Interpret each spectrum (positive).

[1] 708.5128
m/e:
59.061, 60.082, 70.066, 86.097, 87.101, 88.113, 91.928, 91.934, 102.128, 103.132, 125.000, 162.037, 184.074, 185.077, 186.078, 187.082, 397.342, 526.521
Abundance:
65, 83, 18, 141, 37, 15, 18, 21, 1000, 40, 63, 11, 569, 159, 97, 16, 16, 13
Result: Small ions: 102.128 C6H16N+, 86.097 C5H12N+, 60.082 C3H10N+, 59.061 C2H7N2+. It comes off at 12.4 min.

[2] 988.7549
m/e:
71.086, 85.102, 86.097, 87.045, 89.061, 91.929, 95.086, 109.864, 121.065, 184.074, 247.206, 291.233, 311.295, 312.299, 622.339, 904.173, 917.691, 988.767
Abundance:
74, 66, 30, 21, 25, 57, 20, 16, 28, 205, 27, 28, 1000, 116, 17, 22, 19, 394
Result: Small ions: 85.102 C6H13+, 71.086 C5H11+. It comes off at 12.6 min.

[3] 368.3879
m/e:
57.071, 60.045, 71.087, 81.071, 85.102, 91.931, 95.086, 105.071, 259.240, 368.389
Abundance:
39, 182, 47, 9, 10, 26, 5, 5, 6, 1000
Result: Tentatively N-docosylacetamide, CCCCCCCCCCCCCCCCCCCCCCNC(C)=O or a related isomer (C24H49NO, [M+H]+). Class: Carboxylic acids and derivatives. It comes off at 12.6 min.
Candidates for C24H49NO [M+H]+, with the chance of each: N-docosylacetamide, CCCCCCCCCCCCCCCCCCCCCCNC(C)=O: 0.55 | none of these: 0.45

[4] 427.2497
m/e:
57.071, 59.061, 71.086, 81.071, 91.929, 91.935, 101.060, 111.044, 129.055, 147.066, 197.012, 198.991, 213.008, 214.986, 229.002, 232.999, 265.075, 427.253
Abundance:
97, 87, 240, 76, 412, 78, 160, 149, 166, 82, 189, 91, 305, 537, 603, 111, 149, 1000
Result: Small ions: 81.071 C6H9+, 71.086 C5H11+, 59.061 C2H7N2+, 57.071 C4H9+. It comes off at 12.3 min.

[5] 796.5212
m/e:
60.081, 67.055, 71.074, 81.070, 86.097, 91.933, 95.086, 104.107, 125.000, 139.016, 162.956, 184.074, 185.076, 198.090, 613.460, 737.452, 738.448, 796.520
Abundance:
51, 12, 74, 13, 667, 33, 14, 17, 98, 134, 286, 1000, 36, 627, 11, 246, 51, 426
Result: Best ion formula, uncertain: C42H80KNO8P+. This ion alone may not settle the call. It comes off at 12.4 min.

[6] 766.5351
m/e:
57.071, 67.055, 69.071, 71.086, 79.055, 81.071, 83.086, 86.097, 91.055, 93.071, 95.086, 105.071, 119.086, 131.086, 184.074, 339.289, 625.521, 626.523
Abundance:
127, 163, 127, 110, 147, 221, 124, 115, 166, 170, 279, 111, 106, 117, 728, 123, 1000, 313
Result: Ion formula C43H77NO8P+; adduct and structure open. Class: Glycerophospholipids. It comes off at 12.5 min.

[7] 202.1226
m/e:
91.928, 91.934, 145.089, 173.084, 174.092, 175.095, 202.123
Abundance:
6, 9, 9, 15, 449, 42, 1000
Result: Tentatively 6-ethoxy-2,4-dimethylquinoline, CCOc1ccc2nc(C)cc(C)c2c1 (C13H15NO, [M+H]+). It comes off at 12.3 min.
Candidates for C13H15NO [M+H]+, with the chance of each: 6-ethoxy-2,4-dimethylquinoline, CCOc1ccc2nc(C)cc(C)c2c1: 0.66 | none of these: 0.34

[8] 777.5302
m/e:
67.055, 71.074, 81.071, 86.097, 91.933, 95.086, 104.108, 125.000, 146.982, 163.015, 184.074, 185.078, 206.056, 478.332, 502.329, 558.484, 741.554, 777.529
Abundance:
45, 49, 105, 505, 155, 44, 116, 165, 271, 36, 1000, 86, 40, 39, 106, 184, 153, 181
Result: Best ion formula, uncertain: C42H76NNaO8P+. What was isolated is the M+1 isotope of that ion. It comes off at 12.6 min.

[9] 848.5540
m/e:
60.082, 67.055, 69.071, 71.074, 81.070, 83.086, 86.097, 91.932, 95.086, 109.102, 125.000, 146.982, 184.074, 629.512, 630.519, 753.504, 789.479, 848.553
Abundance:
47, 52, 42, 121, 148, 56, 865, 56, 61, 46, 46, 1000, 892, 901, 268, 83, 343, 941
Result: Small ions: 95.086 C7H11+, 86.097 C5H12N+, 83.086 C6H11+, 81.070 C6H9+, 67.055 C5H7+. It comes off at 12.3 min.

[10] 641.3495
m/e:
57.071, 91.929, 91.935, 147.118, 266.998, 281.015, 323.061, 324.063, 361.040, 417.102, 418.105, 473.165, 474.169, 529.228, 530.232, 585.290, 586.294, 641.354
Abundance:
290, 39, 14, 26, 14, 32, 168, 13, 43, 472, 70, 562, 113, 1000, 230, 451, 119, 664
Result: Losses from the precursor: C4H8 to 585.290. Small ions: 57.071 C4H9+. It comes off at 12.4 min.

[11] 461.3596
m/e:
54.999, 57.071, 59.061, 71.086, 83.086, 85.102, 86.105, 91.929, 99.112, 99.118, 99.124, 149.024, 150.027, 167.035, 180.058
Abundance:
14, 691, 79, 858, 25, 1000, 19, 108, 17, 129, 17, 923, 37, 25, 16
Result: Tentatively CC(C)CCCCCCCCOC(=O)c1ccccc1C(=O)OCCCCCCCC(C)C or a related isomer (C29H48O4, [M+H]+). Class: Benzene and substituted derivatives. It comes off at 12.4 min.
Candidates for C29H48O4 [M+H]+, with the chance of each: CC(C)CCCCCCCCOC(=O)c1ccccc1C(=O)OCCCCCCCC(C)C: 0.11 | 1-O-decyl 2-O-undecyl benzene-1,2-dicarboxylate, CCCCCCCCCCCOC(=O)c1ccccc1C(=O)OCCCCCCCCCC: 0.08 | CC(C)CCCCCCCCCCOC(=O)c1ccccc1C(=O)OCCCCCC(C)C: 0.05 | 1-O-decyl 2-O-(9-methyldecyl) benzene-1,2-dicarboxylate, CCCCCCCCCCOC(=O)c1ccccc1C(=O)OCCCCCCCCC(C)C: 0.04 | 2-O-(8-methylnonyl) 1-O-undecyl benzene-1,2-dicarboxylate, CCCCCCCCCCCOC(=O)c1ccccc1C(=O)OCCCCCCCC(C)C: 0.03 | none of these: 0.69

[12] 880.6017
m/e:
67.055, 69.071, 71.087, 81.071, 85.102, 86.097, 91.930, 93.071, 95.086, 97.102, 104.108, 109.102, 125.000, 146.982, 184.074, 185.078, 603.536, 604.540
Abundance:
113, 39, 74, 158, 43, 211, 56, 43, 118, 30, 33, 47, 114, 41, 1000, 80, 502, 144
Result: Tentatively PC(DiMe(11,5)/MonoMe(9,5)), CCCCCc1cc(C)c(CCCCCCCCC(=O)OC(COC(=O)CCCCCCCCCCc2oc(CCCCC)c(C)c2C)COP(=O)(O)OCC[N+](C)(C)C)o1 or a related isomer (C49H87NO10P, [M]+). It comes off at 12.4 min.

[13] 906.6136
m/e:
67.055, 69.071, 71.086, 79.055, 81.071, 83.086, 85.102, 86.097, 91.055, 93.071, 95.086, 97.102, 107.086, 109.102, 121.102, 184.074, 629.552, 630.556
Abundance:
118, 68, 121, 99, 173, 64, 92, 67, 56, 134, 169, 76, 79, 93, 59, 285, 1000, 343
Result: Best ion formula, uncertain: C47H89NO13P+. Class: Glycerophospholipids. This scan alone may not settle the call. It comes off at 12.5 min.

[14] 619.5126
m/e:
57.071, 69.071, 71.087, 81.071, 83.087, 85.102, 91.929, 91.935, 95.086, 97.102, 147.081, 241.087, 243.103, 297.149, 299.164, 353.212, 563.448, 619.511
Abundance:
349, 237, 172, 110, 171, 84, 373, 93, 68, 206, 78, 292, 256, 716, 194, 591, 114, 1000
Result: Small ions: 97.102 C7H13+, 95.086 C7H11+, 85.102 C6H13+, 83.087 C6H11+, 81.071 C6H9+, 71.087 C5H11+, 69.071 C5H9+, 57.071 C4H9+. It comes off at 12.6 min.

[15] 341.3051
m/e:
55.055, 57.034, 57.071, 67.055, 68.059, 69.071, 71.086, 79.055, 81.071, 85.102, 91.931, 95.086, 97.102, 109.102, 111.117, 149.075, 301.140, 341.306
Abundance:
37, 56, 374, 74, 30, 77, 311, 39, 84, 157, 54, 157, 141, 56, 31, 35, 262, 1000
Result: Probably MG 18:0, C21H42O4, as [M+H-H2O]+. It comes off at 12.6 min.

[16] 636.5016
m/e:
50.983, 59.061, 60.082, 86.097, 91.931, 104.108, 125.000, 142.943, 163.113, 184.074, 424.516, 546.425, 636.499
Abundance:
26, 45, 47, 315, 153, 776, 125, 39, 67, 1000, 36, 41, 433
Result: A weak lead: LPC 26:0, C34H70NO7P, [M+H]+. It comes off at 12.3 min.

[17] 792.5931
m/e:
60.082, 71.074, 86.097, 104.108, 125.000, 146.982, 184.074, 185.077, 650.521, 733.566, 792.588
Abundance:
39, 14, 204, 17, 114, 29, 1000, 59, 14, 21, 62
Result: Probably PC O-38:6, C46H82NO7P, as [M+H]+. It comes off at 12.4 min.

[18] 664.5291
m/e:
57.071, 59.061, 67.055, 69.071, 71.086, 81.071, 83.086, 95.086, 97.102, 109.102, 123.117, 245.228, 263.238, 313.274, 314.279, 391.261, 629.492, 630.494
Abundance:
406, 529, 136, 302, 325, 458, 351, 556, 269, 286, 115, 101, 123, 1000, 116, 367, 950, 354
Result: Losses from the precursor: H2O + NH3 to 629.492. Small ions: 109.102 C8H13+, 95.086 C7H11+, 83.086 C6H11+, 81.071 C6H9+, 71.086 C5H11+, 69.071 C5H9+, 59.061 C2H7N2+, 57.071 C4H9+. It comes off at 12.4 min.

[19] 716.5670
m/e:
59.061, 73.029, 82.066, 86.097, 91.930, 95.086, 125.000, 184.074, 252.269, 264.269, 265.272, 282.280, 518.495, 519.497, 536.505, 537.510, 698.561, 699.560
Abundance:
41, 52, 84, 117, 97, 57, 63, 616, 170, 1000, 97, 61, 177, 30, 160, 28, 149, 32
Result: Losses from the precursor: H2O to 698.561, C6H12O6 to 536.505. Small ions: 95.086 C7H11+, 86.097 C5H12N+, 82.066 C5H8N+, 73.029 C3H5O2+. It comes off at 12.3 min.

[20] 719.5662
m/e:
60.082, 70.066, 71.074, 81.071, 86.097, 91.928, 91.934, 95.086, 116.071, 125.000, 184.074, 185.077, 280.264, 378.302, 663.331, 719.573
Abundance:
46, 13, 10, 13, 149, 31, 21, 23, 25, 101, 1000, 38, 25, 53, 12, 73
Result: Ion C39H80N2O7P+, likely [M+H]+ of C39H79N2O7P; structure open. It comes off at 12.4 min.

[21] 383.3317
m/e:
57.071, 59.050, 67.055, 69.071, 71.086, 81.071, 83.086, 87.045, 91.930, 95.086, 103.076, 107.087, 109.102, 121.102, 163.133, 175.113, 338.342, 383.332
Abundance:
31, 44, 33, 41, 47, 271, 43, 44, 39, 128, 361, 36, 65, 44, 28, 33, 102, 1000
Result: Ion C27H43O+, likely [M+H]+ of C27H42O; structure open. Class: Steroids and steroid derivatives. This scan alone may not settle the call. It comes off at 12.6 min.
Candidates for C27H42O [M+H]+, with the chance of each: 3,5-cholestadien-7-one, CC(C)CCCC(C)C1CCC2C3C(=O)C=C4C=CCCC4(C)C3CCC12C: 0.33 | CC(C)CCCC(C)C1CCC2C3=CC=C4CC(=O)CCC4(C)C3CCC21C: 0.16 | CC(C)CCCC(C)C1CCC2C3=CC(=O)C4CC=CCC4(C)C3CCC21C: 0.05 | none of these: 0.46

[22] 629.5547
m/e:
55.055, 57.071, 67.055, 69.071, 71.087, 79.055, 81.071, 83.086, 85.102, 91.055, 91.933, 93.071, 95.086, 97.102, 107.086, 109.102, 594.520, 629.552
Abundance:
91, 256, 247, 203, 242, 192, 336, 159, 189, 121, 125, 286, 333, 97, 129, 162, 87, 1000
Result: Best ion formula, uncertain: C37H74NO6+. It comes off at 12.5 min.

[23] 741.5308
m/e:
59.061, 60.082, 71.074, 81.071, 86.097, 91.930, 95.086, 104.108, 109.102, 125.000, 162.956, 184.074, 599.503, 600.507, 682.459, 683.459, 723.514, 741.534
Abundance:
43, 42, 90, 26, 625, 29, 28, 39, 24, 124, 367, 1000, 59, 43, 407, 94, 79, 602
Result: Losses from the precursor: C3H9N to 682.459. Small ions: 86.097 C5H12N+. It comes off at 12.3 min.

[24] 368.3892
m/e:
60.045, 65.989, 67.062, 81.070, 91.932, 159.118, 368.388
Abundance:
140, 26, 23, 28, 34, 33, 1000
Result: Best ion formula, uncertain: C24H50NO+. This scan alone may not settle the call. It comes off at 12.2 min.
Candidates for C24H49NO [M+H]+, with the chance of each: N-docosylacetamide, CCCCCCCCCCCCCCCCCCCCCCNC(C)=O: 0.31 | none of these: 0.69

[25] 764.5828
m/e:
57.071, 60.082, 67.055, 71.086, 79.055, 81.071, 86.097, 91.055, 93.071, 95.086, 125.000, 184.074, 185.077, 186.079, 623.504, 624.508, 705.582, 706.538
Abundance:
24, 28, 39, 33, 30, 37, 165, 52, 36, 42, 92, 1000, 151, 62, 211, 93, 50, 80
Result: A weak lead: PC 33:0;O, C41H82NO9P, [M+H]+. It comes off at 12.3 min.

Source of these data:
Organism or sample type: Homo sapiens
Mass spectrometer: Q-Exactive
Preparation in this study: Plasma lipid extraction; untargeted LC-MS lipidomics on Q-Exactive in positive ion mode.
Method: positive mode LC-MS, Q-Exactive
Clinical group: normal control
Material: plasma
Data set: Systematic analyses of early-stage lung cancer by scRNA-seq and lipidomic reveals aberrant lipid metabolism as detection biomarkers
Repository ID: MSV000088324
